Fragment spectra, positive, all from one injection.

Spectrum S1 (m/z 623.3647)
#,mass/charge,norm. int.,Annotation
1,81.034,10,C5H5O+
2,81.070,12,C6H9+
3,83.086,7,C6H11+
4,85.029,63,C4H5O2+
5,85.102,6,C6H13+
6,95.086,19,C7H11+
7,97.029,38,C5H5O2+
8,97.102,8,C7H13+
9,99.044,10,C5H7O2+
10,103.039,6,C4H7O3+
11,109.028,25,C6H5O2+
12,109.102,6,C8H13+
13,111.117,9,C8H15+
14,125.133,6,C9H17+
15,127.039,48,C6H7O3+
16,145.050,23,C6H9O4+
17,183.066,10,C9H11O4+
18,201.076,7,C9H13O5+
19,299.259,100,C18H35O3+
20,327.254,8,C19H35O4+
21,341.268,7,C20H37O4+
22,443.302,8,C24H43O7+ (loss of C6H12O6)
23,447.347,6,C28H47O4+ (loss of C2H8O9)
24,454.317,6,
25,527.034,7,
26,539.669,6,
ID: Tentative composition C30H55O13+. Retention 4.9 min.

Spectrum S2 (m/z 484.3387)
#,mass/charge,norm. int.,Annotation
1,84.045,16,C4H6NO+
2,97.076,2,
3,102.055,35,C4H8NO2+
4,115.087,100,C5H11N2O+
5,124.938,4,
6,130.050,2,
7,167.980,8,
8,185.991,4,
9,223.206,2,
10,226.120,2,
11,240.233,15,C15H30NO+
12,258.243,2,
13,268.130,1,
14,342.267,6,
15,370.261,8,C20H36NO5+ (loss of C5H10N2O)
16,422.437,1,
17,423.189,4,
ID: Likely formula C25H45N3O6 ([M+H]+, ion C25H46N3O6+). Retention 4.9 min.

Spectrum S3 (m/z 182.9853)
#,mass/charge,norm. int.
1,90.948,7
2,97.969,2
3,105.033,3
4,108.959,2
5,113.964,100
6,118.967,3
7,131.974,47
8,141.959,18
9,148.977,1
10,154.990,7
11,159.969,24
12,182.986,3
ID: Reads as inorganic or metal-containing ion. Retention 4.9 min.

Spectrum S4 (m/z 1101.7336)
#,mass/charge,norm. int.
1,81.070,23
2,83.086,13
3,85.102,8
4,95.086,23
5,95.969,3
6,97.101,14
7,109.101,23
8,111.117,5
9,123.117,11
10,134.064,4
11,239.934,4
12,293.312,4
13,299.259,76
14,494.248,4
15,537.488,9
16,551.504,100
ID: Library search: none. No formula scored well. By mass alone: 123.117 C9H15+, 109.101 C8H13+, 97.101 C7H13+, 95.086 C7H11+, 85.102 C6H13+, 83.086 C6H11+, 81.070 C6H9+. Retention 5.0 min.

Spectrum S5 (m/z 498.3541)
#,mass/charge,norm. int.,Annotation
1,84.045,15,C4H6NO+
2,97.076,2,
3,102.055,29,C4H8NO2+
4,115.087,100,C5H11N2O+
5,130.050,2,
6,219.211,1,
7,226.119,3,
8,237.221,2,
9,254.248,13,C16H32NO+
10,268.130,1,
11,272.259,2,
12,356.280,7,C20H38NO4+ (loss of C6H10N2O2)
13,384.275,6,C21H38NO5+ (loss of C5H10N2O)
ID: Likely formula C26H47N3O6 ([M+H]+, ion C26H48N3O6+). Retention 5.1 min.

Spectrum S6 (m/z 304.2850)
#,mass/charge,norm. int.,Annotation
1,80.050,2,
2,85.102,7,C6H13+
3,86.060,3,C4H8NO+
4,88.076,2,C4H10NO+
5,90.977,1,
6,118.086,5,C5H12NO2+ (loss of C12H26O)
7,122.081,50,C4H12NO3+ (loss of C13H26)
8,169.193,1,
9,256.240,1,
10,256.264,12,C16H34NO+ (loss of CH4O2)
11,304.285,100,C17H38NO3+ (precursor)
ID: [M+H]+ of C17H37NO3; a weak lead is N,N-bis(2-hydroxyethyl)tridecan-1-amine oxide, CCCCCCCCCCCCC[N+]([O-])(CCO)CCO or something close to it. Class: Organonitrogen compounds. Retention 5.1 min.
Candidates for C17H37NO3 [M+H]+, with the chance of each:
  N,N-bis(2-hydroxyethyl)tridecan-1-amine oxide, CCCCCCCCCCCCC[N+]([O-])(CCO)CCO, p=65%
  not listed, p=35%

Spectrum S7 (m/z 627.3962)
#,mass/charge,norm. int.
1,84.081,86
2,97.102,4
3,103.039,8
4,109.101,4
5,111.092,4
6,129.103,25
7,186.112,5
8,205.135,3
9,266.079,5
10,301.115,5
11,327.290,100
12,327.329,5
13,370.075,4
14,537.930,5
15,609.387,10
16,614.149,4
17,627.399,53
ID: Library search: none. Formula candidates: C29H60N2O10P+ 0.22. Losses from the precursor: H2O to 609.387. By mass alone: 129.103 C6H13N2O+, 103.039 C4H7O3+, 84.081 C5H10N+. Retention 5.2 min.

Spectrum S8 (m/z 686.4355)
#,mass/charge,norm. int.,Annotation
1,76.905,3,
2,81.070,9,C6H9+
3,83.086,13,C6H11+
4,85.029,17,C4H5O2+
5,85.101,6,C6H13+
6,95.086,16,C7H11+
7,97.029,6,C5H5O2+
8,97.101,9,C7H13+
9,109.028,3,
10,109.101,14,C8H13+
11,111.117,6,C8H15+
12,120.967,27,
13,123.117,11,C9H15+
14,125.133,3,
15,127.039,5,C6H7O3+
16,131.823,3,
17,137.133,7,C10H17+
18,139.079,3,
19,142.056,3,
20,145.050,10,C6H9O4+
21,145.998,4,
22,151.149,3,
23,164.009,28,
24,165.165,6,C12H21+
25,235.241,3,
26,271.263,3,
27,327.290,100,C20H39O3+
28,345.301,26,C20H41O4+
29,509.458,11,
30,523.470,9,
31,531.440,6,
32,537.430,3,
33,545.459,4,
34,643.431,5,
ID: Tentative composition C32H64NO14+. Retention 5.2 min.

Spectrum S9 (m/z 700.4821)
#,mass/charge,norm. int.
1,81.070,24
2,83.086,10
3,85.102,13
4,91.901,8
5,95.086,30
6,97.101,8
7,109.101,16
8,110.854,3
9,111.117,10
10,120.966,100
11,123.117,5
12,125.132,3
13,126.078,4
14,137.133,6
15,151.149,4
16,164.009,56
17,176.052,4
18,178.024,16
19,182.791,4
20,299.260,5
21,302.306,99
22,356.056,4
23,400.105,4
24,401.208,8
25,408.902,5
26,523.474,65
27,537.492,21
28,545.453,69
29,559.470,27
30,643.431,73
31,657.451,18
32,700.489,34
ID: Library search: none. No formula scored well. By mass alone: 137.133 C10H17+, 111.117 C8H15+, 109.101 C8H13+, 97.101 C7H13+, 95.086 C7H11+, 85.102 C6H13+, 83.086 C6H11+, 81.070 C6H9+. Retention 5.3 min.

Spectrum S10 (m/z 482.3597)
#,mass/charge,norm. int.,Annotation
1,84.045,10,C4H6NO+
2,97.076,2,
3,102.055,18,C4H8NO2+
4,115.087,100,C5H11N2O+
5,226.119,2,
6,368.280,3,
ID: Likely formula C26H47N3O5 ([M+H]+, ion C26H48N3O5+). Class: Carboxylic acids and derivatives. Retention 5.3 min.
Candidates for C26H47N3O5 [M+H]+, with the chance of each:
  CCCCCCCCCCCCCCCC(=O)NC(CCC(=O)O)C(=O)NC1CCCNC1=O (in silico), p=13%
  not listed, p=87%

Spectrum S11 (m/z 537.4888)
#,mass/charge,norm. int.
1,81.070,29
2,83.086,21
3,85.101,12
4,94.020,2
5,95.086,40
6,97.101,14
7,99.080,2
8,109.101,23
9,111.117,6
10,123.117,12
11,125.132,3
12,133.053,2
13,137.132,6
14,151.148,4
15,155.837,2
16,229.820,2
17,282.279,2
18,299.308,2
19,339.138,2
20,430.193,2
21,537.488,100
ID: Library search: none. Formula candidates: C34H65O4+ 0.78. Assuming C34H65O4+: main product ions: 151.148 C11H19+, 137.132 C10H17+, 125.132 C9H17+, 123.117 C9H15+, 111.117 C8H15+, 109.101 C8H13+, 99.080 C6H11O+, 97.101 C7H13+, 95.086 C7H11+, 85.101 C6H13+, 83.086 C6H11+, 81.070 C6H9+. Retention 5.3 min.

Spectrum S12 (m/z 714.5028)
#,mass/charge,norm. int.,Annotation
1,81.070,20,C6H9+
2,83.086,10,C6H11+
3,85.101,7,C6H13+
4,86.097,7,C5H12N+
5,95.086,25,C7H11+
6,97.101,11,C7H13+
7,109.101,13,C8H13+
8,111.117,7,C8H15+
9,120.966,100,
10,123.117,10,C9H15+
11,125.132,4,
12,137.133,4,
13,145.998,4,C2H6NNaO3P+
14,151.148,2,
15,164.009,90,C2H8NNaO4P+
16,178.024,11,C3H10NNaO4P+
17,199.181,3,
18,235.243,2,
19,258.781,2,
20,299.261,2,
21,328.291,2,
22,370.258,3,
23,371.263,3,
24,401.206,5,C18H35NaO6P+
25,433.234,3,
26,523.472,4,
27,524.476,7,
28,525.479,28,
29,537.488,37,
30,551.503,34,
31,559.470,40,
32,573.484,33,C35H66NaO4+ (loss of C2H8NO4P)
33,591.497,3,
34,657.448,41,C34H67NaO8P+ (loss of C3H7N)
35,671.465,26,C35H69NaO8P+ (loss of C2H5N)
36,714.506,35,C37H74NNaO8P+ (precursor)
ID: Ion formula C37H74NNaO8P+; adduct and structure open. Class: Glycerophospholipids. Retention 5.3 min.

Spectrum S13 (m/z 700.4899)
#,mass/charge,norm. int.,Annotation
1,81.070,16,C6H9+
2,83.086,9,C6H11+
3,85.102,8,C6H13+
4,95.086,25,C7H11+
5,97.102,7,C7H13+
6,109.101,14,C8H13+
7,111.117,6,C8H15+
8,112.863,3,
9,120.966,100,
10,123.117,7,C9H15+
11,125.133,3,
12,137.133,6,C10H17+
13,145.998,4,
14,164.009,91,C2H8NNaO4P+
15,178.025,9,C3H10NNaO4P+
16,193.865,3,
17,236.196,3,
18,341.708,3,
19,401.205,6,C18H35NaO6P+
20,511.462,5,
21,523.473,43,
22,537.490,28,C34H65O4+ (loss of C2H7NNaO4P)
23,545.372,5,
24,545.454,45,C33H62NaO4+ (loss of C3H10NO4P)
25,559.472,29,C34H64NaO4+ (loss of C2H8NO4P)
26,643.432,43,C33H65NaO8P+ (loss of C3H7N)
27,657.450,19,C34H67NaO8P+ (loss of C2H5N)
28,700.491,38,C36H72NNaO8P+ (precursor)
ID: Ion formula C36H72NNaO8P+; adduct and structure open. Class: Glycerophospholipids. Retention 5.5 min.

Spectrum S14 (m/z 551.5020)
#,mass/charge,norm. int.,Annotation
1,79.055,1,
2,81.070,35,C6H9+
3,83.037,1,
4,83.086,23,C6H11+
5,85.065,2,
6,85.101,14,C6H13+
7,95.086,49,C7H11+
8,97.101,21,C7H13+
9,99.080,1,
10,99.117,1,
11,109.101,27,C8H13+
12,110.860,1,
13,111.117,10,C8H15+
14,123.117,16,C9H15+
15,125.133,3,C9H17+
16,134.128,1,
17,137.133,8,C10H17+
18,139.148,1,
19,151.148,4,C11H19+
20,156.073,1,
21,162.901,1,
22,165.165,2,
23,167.181,1,
24,175.964,1,
25,179.179,1,
26,196.158,1,
27,207.212,2,
28,225.222,1,
29,235.242,1,
30,253.254,1,
31,447.347,1,
32,451.260,1,
33,551.504,100,C35H67O4+ (precursor)
ID: Tentative composition C35H67O4+. Class: Glycerolipids. Retention 5.5 min.

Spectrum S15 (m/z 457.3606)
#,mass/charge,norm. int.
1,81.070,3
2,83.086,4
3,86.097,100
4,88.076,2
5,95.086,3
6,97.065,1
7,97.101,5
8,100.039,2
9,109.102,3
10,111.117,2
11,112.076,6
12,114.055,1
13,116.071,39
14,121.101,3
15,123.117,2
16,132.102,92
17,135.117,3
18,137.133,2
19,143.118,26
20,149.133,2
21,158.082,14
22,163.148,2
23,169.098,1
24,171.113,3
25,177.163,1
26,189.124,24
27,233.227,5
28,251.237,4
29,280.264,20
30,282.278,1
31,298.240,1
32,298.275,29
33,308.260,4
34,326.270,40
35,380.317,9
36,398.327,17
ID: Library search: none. No formula scored well. By mass alone: 158.082 C7H12NO3+, 143.118 C7H15N2O+, 132.102 C6H14NO2+, 116.071 C5H10NO2+, 112.076 C6H10NO+, 86.097 C5H12N+. Retention 5.5 min.

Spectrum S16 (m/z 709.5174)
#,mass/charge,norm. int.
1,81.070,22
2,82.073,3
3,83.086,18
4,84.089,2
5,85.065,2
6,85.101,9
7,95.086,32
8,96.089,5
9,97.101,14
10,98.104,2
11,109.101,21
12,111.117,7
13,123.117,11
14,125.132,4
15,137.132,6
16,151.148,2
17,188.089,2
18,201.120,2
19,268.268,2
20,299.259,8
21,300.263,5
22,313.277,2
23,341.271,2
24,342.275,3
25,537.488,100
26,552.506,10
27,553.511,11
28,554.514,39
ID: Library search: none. No formula scored well. By mass alone: 137.132 C10H17+, 123.117 C9H15+, 111.117 C8H15+, 109.101 C8H13+, 97.101 C7H13+, 95.086 C7H11+, 85.101 C6H13+, 83.086 C6H11+, 81.070 C6H9+. Retention 5.5 min.

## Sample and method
Species: Bacillus subtilis
Instrument: Q Exactive
Study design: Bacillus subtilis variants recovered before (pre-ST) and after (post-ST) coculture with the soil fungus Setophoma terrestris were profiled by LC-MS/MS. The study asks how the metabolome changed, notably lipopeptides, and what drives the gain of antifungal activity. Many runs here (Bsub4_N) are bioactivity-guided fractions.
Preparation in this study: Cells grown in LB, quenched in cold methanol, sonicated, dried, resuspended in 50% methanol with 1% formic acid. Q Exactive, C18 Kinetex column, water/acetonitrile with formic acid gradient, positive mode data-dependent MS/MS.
Project: Bacillus-Fungus interaction IV
Tags: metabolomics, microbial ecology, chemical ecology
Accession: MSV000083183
